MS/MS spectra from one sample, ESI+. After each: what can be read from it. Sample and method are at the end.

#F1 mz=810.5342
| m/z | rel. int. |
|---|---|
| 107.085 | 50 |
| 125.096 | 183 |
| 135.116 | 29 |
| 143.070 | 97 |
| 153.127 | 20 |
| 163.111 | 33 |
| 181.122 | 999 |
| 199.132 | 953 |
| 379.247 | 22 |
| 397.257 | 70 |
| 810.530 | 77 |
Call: [M+NH4]+ of C44H72O12; a weak lead is CCC1CC2CCC(O2)C(C)C(=O)OC(C(C)C)CC2CCC(O2)C(C)C(=O)OC(CC)CC2CCC(O2)C(C)C(=O)OC(C)CC2CCC(O2)C(C)C(=O)O1 or something close to it. (p = 0.53). tR 670 s.
Peak assignments: 107.085 = C8H11+ | 125.096 = C8H13O+ | 143.070 = C7H11O3+ | 181.122 = C11H17O2+ | 199.132 = C11H19O3+ | 397.257 = C22H37O6+ | 810.530 = precursor
Structure candidates for C44H72O12 [M+NH4]+, most likely first: 30% Tetranactin, CCC1CC2CCC(O2)C(C)C(=O)OC(CC)CC2CCC(O2)C(C)C(=O)OC(CC)CC2CCC(O2)C(C)C(=O)OC(CC)CC2CCC(O2)C(C)C(=O)O1 | 15% CCC1CC2CCC(O2)C(C)C(=O)OC(C(C)C)CC2CCC(O2)C(C)C(=O)OC(CC)CC2CCC(O2)C(C)C(=O)OC(C)CC2CCC(O2)C(C)C(=O)O1 | 10% CCC1CC2CCC(O2)C(C)C(=O)OC(C)CC2CCC(O2)C(C)C(=O)OC(C(C)C)CC2CCC(O2)C(C)C(=O)OC(CC)CC2CCC(O2)C(C)C(=O)O1 | 45% none of these

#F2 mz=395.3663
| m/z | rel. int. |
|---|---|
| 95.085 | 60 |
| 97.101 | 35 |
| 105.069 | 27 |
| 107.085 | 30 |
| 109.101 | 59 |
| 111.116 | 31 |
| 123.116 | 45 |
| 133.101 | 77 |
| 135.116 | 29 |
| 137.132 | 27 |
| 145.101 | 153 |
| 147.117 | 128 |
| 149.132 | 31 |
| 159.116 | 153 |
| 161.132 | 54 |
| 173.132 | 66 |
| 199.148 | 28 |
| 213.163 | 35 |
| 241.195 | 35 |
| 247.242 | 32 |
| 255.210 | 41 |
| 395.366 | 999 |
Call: Best ion formula, uncertain: C29H47+. Likely class: Steroids and steroid derivatives. (p = 0.88). tR 670 s.
Peak assignments: 95.085 = C7H11+ | 97.101 = C7H13+ | 105.069 = C8H9+ | 107.085 = C8H11+ | 109.101 = C8H13+ | 111.116 = C8H15+ | 123.116 = C9H15+ | 133.101 = C10H13+ | 135.116 = C10H15+ | 137.132 = C10H17+ | 145.101 = C11H13+ | 147.117 = C11H15+ | 149.132 = C11H17+ | 159.116 = C12H15+ | 161.132 = C12H17+ | 173.132 = C13H17+ | 199.148 = C15H19+ | 213.163 = C16H21+ | 241.195 = C18H25+ | 247.242 = C18H31+ | 255.210 = C19H27+ | 395.366 = precursor
Structure candidates, most likely first: 19% Ikshusterol, CCC(CCC(C)C1CCC2C3C(O)C=C4CC(O)CCC4(C)C3CCC12C)C(C)C as [M+H-2H2O]+ | 4% Stigmast-4-ene-3,6-diol, CCC(CCC(C)C1CCC2C3CC(O)C4=CC(O)CCC4(C)C3CCC12C)C(C)C as [M+H-2H2O]+ | 4% CCC(CCC(C)C1CCC2C3C=CC4=CC=CCC4(C)C3CCC12C)C(C)C as [M+H]+ | 73% none of these

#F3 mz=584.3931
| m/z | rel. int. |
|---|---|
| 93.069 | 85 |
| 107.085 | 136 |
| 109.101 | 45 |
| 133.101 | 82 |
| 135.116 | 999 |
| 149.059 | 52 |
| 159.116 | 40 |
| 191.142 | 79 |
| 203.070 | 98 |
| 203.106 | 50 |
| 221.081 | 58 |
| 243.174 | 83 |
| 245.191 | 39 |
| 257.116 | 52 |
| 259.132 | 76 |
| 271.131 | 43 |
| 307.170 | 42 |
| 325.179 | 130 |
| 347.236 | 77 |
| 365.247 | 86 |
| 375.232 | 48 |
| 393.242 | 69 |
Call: Ranked ion formulas (unconfirmed): C35H54NO6+, score 0.84. Assuming C35H54NO6+: peaks explained: 393.242 C26H33O3+, 365.247 C25H33O2+, 347.236 C25H31O+, 325.179 C21H25O3+, 307.170 C21H23O2+, 271.131 C17H19O3+, 259.132 C16H19O3+, 257.116 C16H17O3+, 243.174 C17H23O+, 221.081 C12H13O4+, 203.106 C13H15O2+, 203.070 C12H11O3+, 191.142 C13H19O+, 159.116 C12H15+, 149.059 C9H9O2+, 135.116 C10H15+, 133.101 C10H13+, 109.101 C8H13+, 107.085 C8H11+, 93.069 C7H9+. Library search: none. tR 671 s.

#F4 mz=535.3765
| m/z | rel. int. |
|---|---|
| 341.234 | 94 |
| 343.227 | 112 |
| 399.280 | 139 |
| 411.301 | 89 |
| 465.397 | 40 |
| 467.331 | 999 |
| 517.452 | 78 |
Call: Best ion formula, uncertain: C35H51O4+. Likely class: Prenol lipids. A better scan would help confirm this. (p = 0.75). tR 673 s.
Peak assignments: 343.227 = C22H31O3+ | 467.331 = C34H43O+ loss of CH8O3

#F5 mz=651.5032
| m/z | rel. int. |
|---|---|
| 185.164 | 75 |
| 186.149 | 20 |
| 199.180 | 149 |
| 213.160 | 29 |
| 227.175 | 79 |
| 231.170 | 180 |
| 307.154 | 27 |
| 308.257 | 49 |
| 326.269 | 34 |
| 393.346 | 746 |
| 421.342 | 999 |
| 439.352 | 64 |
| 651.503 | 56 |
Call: Best ion formula, uncertain: C36H67N4O6+. (p = 0.64). tR 673 s.
Peak assignments: 185.164 = C10H21N2O+ | 199.180 = C11H23N2O+ | 227.175 = C12H23N2O2+ | 231.170 = C11H23N2O3+ | 308.257 = C19H34NO2+ | 393.346 = C24H45N2O2+ | 421.342 = C25H45N2O3+ | 439.352 = C25H47N2O4+ | 651.503 = precursor

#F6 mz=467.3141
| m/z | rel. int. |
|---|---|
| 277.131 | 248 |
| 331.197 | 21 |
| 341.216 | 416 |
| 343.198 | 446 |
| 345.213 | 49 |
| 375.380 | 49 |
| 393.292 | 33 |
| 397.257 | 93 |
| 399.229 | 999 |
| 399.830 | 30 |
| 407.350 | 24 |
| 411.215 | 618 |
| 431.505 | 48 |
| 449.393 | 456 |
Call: Best ion formula, uncertain: C30H43O4+. A better scan would help confirm this. Much of the strong signal is not assigned to this ion. tR 674 s.

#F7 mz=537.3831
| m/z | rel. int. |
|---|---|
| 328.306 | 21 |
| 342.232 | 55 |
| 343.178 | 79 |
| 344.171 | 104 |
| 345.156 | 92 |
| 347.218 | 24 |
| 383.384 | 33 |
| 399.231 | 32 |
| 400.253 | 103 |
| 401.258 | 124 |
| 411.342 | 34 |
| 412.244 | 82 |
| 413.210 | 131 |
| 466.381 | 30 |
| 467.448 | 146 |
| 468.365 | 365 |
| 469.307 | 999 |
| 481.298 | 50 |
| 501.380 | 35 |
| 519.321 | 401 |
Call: Best ion formula, uncertain: C35H51O4+. What was isolated is the M+2 isotope of that ion. tR 674 s.

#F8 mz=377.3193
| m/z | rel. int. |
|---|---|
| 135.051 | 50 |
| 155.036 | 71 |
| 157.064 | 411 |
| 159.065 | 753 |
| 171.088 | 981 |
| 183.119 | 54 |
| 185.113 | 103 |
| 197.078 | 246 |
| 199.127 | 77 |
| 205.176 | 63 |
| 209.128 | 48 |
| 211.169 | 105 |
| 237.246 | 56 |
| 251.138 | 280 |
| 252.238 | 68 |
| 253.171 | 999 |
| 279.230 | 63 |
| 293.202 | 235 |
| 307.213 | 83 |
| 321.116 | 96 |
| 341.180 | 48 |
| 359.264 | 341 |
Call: Best ion formula, uncertain: C28H41+. A better scan would help confirm this. Much of the strong signal is not assigned to this ion. tR 675 s.

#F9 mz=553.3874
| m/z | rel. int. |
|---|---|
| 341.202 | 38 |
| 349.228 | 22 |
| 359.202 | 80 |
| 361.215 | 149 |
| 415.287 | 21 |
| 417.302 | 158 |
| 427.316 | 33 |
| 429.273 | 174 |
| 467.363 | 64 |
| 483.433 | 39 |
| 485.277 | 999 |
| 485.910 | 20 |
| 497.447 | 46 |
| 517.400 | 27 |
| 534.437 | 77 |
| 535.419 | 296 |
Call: Composition C35H53O5+; not identified further. A better scan would help confirm this. Much of the strong signal is not assigned to this ion. tR 675 s.

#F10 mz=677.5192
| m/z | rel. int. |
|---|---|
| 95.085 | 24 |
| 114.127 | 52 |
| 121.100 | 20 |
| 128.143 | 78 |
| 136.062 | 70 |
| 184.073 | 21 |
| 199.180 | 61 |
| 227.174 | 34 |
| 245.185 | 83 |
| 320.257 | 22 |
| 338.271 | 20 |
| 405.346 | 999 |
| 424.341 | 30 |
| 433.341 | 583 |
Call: Fragments with one fitting formula: 128.143 C8H18N+, 114.127 C7H16N+. Ranked ion formulas (unconfirmed): C38H69N4O6+, score 0.21. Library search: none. tR 675 s.

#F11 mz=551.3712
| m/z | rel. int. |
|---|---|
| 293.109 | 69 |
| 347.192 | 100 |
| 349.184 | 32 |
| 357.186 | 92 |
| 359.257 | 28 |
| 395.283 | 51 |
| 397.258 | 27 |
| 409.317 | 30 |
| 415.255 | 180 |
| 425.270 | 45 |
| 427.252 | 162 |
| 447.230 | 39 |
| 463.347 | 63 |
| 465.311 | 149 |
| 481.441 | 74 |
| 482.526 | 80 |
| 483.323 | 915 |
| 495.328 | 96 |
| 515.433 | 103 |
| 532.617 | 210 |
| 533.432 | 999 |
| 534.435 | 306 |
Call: Best ion formula, uncertain: C35H51O5+. A better scan would help confirm this. Much of the strong signal is not assigned to this ion. tR 676 s.

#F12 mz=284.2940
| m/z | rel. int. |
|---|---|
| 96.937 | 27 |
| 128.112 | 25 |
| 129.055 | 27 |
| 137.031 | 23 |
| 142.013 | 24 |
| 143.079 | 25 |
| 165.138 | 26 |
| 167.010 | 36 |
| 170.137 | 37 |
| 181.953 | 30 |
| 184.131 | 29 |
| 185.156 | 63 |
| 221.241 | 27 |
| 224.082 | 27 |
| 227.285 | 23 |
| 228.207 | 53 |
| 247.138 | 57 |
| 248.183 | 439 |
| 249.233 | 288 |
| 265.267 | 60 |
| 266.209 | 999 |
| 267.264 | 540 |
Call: Best ion formula, uncertain: C18H38NO+. Much of the strong signal is not assigned to this ion. tR 677 s.

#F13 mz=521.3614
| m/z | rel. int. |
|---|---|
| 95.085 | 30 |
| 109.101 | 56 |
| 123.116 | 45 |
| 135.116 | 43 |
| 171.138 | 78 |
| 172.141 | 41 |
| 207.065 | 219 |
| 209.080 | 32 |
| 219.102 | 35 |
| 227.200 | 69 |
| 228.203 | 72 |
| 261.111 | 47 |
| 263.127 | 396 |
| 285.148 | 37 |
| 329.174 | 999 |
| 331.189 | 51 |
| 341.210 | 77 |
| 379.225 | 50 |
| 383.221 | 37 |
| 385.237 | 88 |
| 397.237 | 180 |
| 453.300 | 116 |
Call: Mass differences fit C5H8 to 453.300. Ranked ion formulas (unconfirmed): C34H49O4+, score 0.85. Assuming C34H49O4+: peaks explained: 453.300 C29H41O4+, 397.237 C25H33O4+, 385.237 C24H33O4+, 379.225 C25H31O3+, 341.210 C22H29O3+, 331.189 C20H27O4+, 329.174 C20H25O4+, 263.127 C15H19O4+, 261.111 C15H17O4+, 227.200 C14H27O2+, 207.065 C11H11O4+, 171.138 C10H19O2+, 135.116 C10H15+, 123.116 C9H15+, 109.101 C8H13+. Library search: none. tR 682 s.

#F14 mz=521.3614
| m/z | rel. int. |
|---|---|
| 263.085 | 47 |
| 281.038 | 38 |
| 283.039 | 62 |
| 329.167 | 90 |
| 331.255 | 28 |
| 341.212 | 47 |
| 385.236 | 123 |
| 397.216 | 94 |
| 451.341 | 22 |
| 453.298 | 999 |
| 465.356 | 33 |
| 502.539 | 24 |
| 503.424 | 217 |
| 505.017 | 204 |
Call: Best ion formula, uncertain: C34H49O4+. (p = 0.55). tR 682 s.
Peak assignments: 385.236 = C24H33O4+ | 453.298 = C29H41O4+ loss of C5H8

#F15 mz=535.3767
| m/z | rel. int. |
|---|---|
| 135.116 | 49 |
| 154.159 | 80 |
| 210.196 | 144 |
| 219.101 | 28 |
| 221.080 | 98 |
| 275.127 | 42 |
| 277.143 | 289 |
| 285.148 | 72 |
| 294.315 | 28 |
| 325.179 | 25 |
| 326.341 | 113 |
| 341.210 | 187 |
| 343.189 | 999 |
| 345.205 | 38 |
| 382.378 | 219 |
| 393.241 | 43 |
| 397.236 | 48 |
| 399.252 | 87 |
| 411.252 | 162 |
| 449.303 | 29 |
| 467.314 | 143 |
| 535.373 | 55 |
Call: Best ion formula, uncertain: C35H51O4+. (p = 0.76). tR 683 s.
Peak assignments: 135.116 = C10H15+ | 221.080 = C12H13O4+ | 275.127 = C16H19O4+ | 277.143 = C16H21O4+ | 285.148 = C18H21O3+ | 341.210 = C22H29O3+ | 343.189 = C21H27O4+ | 393.241 = C26H33O3+ | 397.236 = C25H33O4+ | 399.252 = C25H35O4+ | 411.252 = C26H35O4+ | 467.314 = C30H43O4+ loss of C5H8 | 535.373 = precursor

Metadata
Source given for the study: soil microbial community
Mass spectrometer: LTQ Orbitrap Velos Pro
Method: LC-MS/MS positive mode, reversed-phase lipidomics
Time: 0 min after wet-up
Treatment: dry soil, no rewetting
Material: arid grassland soil
Title: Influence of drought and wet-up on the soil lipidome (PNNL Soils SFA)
